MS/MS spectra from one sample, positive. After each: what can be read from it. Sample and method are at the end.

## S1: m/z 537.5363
281.2958:172[C18H37N2+] 282.2798:999[C18H36NO+] 283.2836:210 299.3060:199[C18H39N2O+] 300.3081:45 537.5360:31[precursor]
Assignment: Tentatively N-[2-(hexadecanoylamino)ethyl]hexadecanamide, CCCCCCCCCCCCCCCC(=O)NCCNC(=O)CCCCCCCCCCCCCCC or a related isomer (C34H68N2O2, [M+H]+). Estimated probability 0.68. Elutes at 11.5 min.
Ranked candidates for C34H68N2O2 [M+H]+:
- N-[2-(hexadecanoylamino)ethyl]hexadecanamide, CCCCCCCCCCCCCCCC(=O)NCCNC(=O)CCCCCCCCCCCCCCC, p=0.68
- other, p=0.32

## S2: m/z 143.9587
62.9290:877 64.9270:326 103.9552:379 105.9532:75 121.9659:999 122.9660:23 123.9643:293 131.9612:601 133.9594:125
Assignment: Likely inorganic or metal-containing ion. Estimated probability 0.80. Elutes at 11.5 min.

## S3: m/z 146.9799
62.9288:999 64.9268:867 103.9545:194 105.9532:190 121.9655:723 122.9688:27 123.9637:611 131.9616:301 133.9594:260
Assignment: Likely inorganic or metal-containing ion. Estimated probability 0.80. Elutes at 11.7 min.

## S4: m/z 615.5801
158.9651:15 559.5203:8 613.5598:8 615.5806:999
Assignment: The ion is C38H76N2NaO2+. This ion alone may not settle the call. Elutes at 11.8 min.

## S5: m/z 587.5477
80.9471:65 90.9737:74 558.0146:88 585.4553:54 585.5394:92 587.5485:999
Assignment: Likely inorganic or metal-containing ion. Estimated probability 0.65. Elutes at 11.8 min.

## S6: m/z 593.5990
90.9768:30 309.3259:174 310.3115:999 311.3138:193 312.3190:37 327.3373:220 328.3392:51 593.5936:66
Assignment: The ion is C38H77N2O2+. Elutes at 11.9 min.

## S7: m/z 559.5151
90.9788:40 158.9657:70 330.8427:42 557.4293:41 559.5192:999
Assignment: Likely inorganic or metal-containing ion. Estimated probability 0.65. Elutes at 12.0 min.

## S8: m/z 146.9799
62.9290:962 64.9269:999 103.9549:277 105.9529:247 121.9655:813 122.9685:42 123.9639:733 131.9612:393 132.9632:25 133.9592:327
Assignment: Likely inorganic or metal-containing ion. Estimated probability 0.80. Elutes at 12.1 min.

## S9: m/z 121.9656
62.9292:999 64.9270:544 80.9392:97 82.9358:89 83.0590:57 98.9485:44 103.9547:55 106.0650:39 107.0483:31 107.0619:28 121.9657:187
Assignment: Likely inorganic or metal-containing ion. Estimated probability 0.80. Elutes at 12.1 min.

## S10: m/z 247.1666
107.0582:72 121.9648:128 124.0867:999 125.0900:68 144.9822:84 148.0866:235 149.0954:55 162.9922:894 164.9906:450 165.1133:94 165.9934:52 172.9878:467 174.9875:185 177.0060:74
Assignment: Ion formula probably C12H19N6+. Much of the strong signal is not assigned to this ion. Elutes at 12.1 min.

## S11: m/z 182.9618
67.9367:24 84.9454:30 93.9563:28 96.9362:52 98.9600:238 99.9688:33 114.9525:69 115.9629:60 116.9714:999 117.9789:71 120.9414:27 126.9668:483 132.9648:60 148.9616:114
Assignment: Likely inorganic or metal-containing ion. Estimated probability 0.80. Elutes at 12.2 min.

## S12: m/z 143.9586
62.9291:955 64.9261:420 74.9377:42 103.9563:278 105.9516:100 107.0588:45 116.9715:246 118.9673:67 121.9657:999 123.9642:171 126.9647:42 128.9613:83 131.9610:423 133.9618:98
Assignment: Likely inorganic or metal-containing ion. Estimated probability 0.80. Elutes at 12.2 min.

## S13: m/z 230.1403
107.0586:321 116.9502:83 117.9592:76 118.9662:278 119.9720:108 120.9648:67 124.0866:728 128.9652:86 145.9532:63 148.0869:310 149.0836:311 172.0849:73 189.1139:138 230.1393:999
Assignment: Ion formula probably C12H16N5+. This scan alone may not settle the call. Elutes at 12.2 min.

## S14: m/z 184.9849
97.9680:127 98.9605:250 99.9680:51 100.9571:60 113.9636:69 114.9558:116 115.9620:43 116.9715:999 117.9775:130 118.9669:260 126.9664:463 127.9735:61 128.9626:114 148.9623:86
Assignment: Likely inorganic or metal-containing ion. Estimated probability 0.80. Elutes at 12.2 min.

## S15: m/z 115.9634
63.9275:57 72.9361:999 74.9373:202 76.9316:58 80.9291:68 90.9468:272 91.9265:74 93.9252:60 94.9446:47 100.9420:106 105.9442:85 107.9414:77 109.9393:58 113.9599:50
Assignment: Likely inorganic or metal-containing ion. Estimated probability 0.80. Elutes at 12.2 min.

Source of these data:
Organism or sample type: Acinonyx jubatus
Acquired on: maXis
Material: feces
Time: day 10 of diet change
Health: healthy
Title: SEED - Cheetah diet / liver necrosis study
